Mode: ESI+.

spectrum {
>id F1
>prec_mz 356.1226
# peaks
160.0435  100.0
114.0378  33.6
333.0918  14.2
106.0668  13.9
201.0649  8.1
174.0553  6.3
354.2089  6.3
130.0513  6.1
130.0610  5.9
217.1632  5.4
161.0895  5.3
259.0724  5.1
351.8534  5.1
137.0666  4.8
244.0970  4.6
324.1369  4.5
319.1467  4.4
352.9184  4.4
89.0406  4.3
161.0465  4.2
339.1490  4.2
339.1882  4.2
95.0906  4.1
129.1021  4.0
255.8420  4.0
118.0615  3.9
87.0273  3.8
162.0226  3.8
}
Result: Formula candidates: C16H20F2N3O2S+, score 0.27. RT 4.3 min.

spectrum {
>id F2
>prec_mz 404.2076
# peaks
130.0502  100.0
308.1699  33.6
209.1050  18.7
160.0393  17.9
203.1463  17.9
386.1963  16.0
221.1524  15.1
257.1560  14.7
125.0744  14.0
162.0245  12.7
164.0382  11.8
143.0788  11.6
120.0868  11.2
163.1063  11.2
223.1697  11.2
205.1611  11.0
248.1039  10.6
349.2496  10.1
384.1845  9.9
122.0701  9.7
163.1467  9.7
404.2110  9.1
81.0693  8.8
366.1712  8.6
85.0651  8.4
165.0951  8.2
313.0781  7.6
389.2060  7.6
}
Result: Precursor loses H2O to 386.1963. Fragments with one fitting formula: 163.1063 C6H15N2O3+. RT 4.3 min.

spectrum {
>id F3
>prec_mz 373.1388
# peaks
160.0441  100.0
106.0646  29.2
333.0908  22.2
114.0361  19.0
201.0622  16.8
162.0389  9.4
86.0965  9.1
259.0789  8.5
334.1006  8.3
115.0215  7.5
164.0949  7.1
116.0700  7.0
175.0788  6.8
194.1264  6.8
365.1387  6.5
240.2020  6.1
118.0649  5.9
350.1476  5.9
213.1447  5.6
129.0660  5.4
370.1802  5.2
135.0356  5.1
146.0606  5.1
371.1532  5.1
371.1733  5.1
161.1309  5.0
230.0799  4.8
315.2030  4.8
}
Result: Fragments with one fitting formula: 116.0700 C5H10NO2+, 86.0965 C5H12N+. RT 4.3 min.

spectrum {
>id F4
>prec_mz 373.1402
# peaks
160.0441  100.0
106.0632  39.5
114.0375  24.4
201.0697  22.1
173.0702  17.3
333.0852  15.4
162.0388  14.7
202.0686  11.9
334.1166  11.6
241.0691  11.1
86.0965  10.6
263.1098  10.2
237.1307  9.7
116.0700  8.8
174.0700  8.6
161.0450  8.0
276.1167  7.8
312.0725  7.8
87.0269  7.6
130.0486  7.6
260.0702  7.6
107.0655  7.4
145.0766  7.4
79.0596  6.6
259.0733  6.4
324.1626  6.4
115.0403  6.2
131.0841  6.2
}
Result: Fragments with one fitting formula: 116.0700 C5H10NO2+, 86.0965 C5H12N+. RT 4.3 min.

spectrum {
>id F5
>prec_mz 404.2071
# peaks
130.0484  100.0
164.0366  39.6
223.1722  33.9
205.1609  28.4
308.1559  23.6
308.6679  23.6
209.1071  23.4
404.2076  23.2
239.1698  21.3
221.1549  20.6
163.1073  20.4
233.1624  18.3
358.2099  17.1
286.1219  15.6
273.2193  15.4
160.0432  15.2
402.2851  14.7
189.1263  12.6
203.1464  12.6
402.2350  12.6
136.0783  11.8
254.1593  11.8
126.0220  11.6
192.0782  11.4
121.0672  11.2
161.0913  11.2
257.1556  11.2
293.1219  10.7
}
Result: No annotation. RT 4.3 min.

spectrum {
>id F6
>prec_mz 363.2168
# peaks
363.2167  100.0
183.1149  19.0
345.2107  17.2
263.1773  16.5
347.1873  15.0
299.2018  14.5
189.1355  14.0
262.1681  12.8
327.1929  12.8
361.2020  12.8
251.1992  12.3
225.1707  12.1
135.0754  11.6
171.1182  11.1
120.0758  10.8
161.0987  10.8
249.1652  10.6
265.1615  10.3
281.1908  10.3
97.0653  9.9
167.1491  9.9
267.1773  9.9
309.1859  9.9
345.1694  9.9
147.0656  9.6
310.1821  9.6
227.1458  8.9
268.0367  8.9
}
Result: The ion is C21H31O5+. RT 4.2 min.

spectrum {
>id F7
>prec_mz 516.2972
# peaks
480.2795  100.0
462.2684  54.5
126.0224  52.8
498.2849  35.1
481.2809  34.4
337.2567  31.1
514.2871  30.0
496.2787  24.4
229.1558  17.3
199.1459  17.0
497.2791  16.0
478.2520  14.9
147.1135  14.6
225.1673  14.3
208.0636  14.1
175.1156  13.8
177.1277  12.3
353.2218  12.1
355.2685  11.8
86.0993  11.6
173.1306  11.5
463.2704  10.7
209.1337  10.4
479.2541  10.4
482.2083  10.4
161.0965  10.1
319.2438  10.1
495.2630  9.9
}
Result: Likely taurohyocholic acid, CC(CCC(=O)NCCS(=O)(=O)O)C1CCC2C3C(O)C(O)C4CC(O)CCC4(C)C3CCC12C or a close isomer (C26H45NO7S, [M+H]+). Class: Steroids and steroid derivatives. RT 4.3 min.
Candidates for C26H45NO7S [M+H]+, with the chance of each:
taurohyocholic acid, CC(CCC(=O)NCCS(=O)(=O)O)C1CCC2C3C(O)C(O)C4CC(O)CCC4(C)C3CCC12C (0.27)
CC(CCC(=O)NCCS(=O)(=O)O)C1CCC2C3(O)CCC4CC(O)CCC4(C)C3CC(O)C12C (0.06)
not listed (0.67)
Peaks:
126.0224 = C2H8NO3S+
161.0965 = C11H13O+
173.1306 = C13H17+
175.1156 = C9H19OS+
177.1277 = C12H17O+
199.1459 = C15H19+
208.0636 = C7H14NO4S+
225.1673 = C14H25S+
355.2685 = C21H39O2S+
462.2684 = C26H40NO4S+ (3 H2O lost)
480.2795 = C26H42NO5S+ (2 H2O lost)
498.2849 = C26H44NO6S+ (H2O lost)

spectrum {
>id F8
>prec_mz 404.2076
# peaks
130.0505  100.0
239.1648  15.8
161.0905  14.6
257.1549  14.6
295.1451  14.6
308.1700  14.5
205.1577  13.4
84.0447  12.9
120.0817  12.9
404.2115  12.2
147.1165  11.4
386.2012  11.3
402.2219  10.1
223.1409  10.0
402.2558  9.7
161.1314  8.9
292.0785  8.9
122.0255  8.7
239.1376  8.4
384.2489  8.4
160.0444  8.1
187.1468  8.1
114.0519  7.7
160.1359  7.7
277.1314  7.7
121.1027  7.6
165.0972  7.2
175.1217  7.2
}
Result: Tentative composition C22H30NO6+. RT 4.3 min.
Peaks:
84.0447 = C4H6NO+
120.0817 = C8H10N+
121.1027 = C9H13+
130.0505 = C5H8NO3+
147.1165 = C11H15+
161.1314 = C12H17+
187.1468 = C14H19+
205.1577 = C14H21O+
239.1648 = C14H23O3+
257.1549 = C17H21O2+
292.0785 = C14H14NO6+

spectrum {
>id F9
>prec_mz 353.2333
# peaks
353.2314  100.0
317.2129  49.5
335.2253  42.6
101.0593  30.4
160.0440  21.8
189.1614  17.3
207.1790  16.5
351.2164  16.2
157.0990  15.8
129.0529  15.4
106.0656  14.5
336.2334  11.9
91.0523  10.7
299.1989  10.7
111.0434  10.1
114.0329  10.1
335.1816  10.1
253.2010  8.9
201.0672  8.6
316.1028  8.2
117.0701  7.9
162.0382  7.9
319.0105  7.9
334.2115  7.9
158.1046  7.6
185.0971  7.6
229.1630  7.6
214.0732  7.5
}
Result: Tentative composition C20H33O5+. RT 4.2 min.

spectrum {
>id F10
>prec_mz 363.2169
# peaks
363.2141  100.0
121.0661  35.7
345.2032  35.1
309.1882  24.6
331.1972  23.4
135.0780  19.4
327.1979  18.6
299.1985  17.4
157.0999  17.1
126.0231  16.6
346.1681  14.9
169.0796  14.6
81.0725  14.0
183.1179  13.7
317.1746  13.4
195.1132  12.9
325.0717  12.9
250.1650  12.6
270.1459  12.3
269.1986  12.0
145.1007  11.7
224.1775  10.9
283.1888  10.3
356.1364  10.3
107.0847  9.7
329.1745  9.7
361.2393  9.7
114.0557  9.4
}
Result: Likely formula C21H30O5 ([M+H]+, ion C21H31O5+). RT 4.3 min.

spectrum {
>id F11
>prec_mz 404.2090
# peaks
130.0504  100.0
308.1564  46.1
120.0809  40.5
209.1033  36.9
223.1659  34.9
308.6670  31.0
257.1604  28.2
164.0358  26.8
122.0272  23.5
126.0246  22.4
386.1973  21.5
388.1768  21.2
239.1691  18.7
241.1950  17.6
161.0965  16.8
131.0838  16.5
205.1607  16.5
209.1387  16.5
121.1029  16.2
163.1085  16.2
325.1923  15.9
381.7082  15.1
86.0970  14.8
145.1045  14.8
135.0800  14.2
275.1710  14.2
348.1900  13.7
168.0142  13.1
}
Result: Precursor loses H2O to 386.1973. Fragments with one fitting formula: 86.0970 C5H12N+. RT 4.3 min.

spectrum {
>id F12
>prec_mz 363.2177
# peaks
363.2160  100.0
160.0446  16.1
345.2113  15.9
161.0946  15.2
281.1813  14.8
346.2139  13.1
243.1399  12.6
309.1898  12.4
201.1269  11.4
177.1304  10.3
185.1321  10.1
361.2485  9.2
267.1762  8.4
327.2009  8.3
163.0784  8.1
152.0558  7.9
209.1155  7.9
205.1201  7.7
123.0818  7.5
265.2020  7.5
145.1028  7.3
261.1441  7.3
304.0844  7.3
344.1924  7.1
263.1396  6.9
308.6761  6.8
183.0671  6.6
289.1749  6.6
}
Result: Tentative composition C21H31O5+. RT 4.3 min.

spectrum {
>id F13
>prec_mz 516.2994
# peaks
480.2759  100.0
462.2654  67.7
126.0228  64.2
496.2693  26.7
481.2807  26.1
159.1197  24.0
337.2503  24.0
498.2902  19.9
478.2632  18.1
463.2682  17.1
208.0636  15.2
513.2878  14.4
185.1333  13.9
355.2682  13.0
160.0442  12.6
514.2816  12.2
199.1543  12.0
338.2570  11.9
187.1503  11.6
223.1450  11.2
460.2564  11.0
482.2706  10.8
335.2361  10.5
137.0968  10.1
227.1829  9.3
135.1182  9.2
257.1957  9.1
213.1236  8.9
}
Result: Likely taurohyocholic acid, CC(CCC(=O)NCCS(=O)(=O)O)C1CCC2C3C(O)C(O)C4CC(O)CCC4(C)C3CCC12C or a close isomer (C26H45NO7S, [M+H]+). RT 4.2 min.
Candidates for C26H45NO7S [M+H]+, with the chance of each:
taurohyocholic acid, CC(CCC(=O)NCCS(=O)(=O)O)C1CCC2C3C(O)C(O)C4CC(O)CCC4(C)C3CCC12C (0.24)
CC(CCC(=O)NCCS(=O)(=O)O)C1CCC2C3CC(O)C4CC(O)CCC4(C)C3CC(O)C12C (0.05)
CC(CCC(=O)NCCS(=O)(=O)O)C1CCC2C3(O)CCC4CC(O)CCC4(C)C3CC(O)C12C (0.03)
not listed (0.68)
Peaks:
126.0228 = C2H8NO3S+
135.1182 = C10H15+
137.0968 = C9H13O+
159.1197 = C9H19S+
160.0442 = C6H10NO2S+
185.1333 = C14H17+
187.1503 = C11H23S+
208.0636 = C7H14NO4S+
227.1829 = C14H27S+
257.1957 = C15H29OS+
335.2361 = C24H31O+
337.2503 = C24H33O+
338.2570 = C16H36NO6+
355.2682 = C21H39O2S+
462.2654 = C26H40NO4S+ (3 H2O lost)
480.2759 = C26H42NO5S+ (2 H2O lost)
498.2902 = C26H44NO6S+ (H2O lost)

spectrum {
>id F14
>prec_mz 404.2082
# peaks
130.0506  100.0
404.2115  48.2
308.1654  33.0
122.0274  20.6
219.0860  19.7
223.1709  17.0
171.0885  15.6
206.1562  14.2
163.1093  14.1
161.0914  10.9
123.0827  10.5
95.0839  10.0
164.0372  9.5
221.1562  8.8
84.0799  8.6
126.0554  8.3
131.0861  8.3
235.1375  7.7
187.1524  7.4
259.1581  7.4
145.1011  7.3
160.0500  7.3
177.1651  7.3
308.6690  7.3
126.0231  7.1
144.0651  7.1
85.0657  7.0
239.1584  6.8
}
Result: Fragments with one fitting formula: 131.0861 C10H11+, 84.0799 C5H10N+. RT 4.4 min.

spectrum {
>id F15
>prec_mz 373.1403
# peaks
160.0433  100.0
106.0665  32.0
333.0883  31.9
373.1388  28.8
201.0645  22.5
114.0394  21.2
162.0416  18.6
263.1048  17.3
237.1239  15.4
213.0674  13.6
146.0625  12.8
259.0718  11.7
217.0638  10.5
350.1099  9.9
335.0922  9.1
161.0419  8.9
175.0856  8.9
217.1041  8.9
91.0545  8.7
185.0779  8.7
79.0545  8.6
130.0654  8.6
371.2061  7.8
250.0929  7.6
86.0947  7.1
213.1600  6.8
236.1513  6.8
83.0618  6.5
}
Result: Fragments with one fitting formula: 130.0654 C9H8N+, 91.0545 C7H7+, 86.0947 C5H12N+, 83.0618 C4H7N2+, 79.0545 C6H7+. RT 4.3 min.

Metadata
Organism or sample type: Mus musculus
MS platform: maXis
Study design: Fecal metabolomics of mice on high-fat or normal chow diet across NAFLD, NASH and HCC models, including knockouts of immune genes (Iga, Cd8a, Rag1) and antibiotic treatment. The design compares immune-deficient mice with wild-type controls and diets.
This injection: method: reverse phase C18, ESI positive, maXis Impact HD; health: NASH, obesity, HCC,CD8KO, ABX; extract: ethanol-water (9:1); strain: C57Bl/6; antibiotics: ampicillin, vancomycin, neomycin, metronidazole; treatment: high-fat diet; time: 11 months; material: feces; genotype: Cd8a knockout
Data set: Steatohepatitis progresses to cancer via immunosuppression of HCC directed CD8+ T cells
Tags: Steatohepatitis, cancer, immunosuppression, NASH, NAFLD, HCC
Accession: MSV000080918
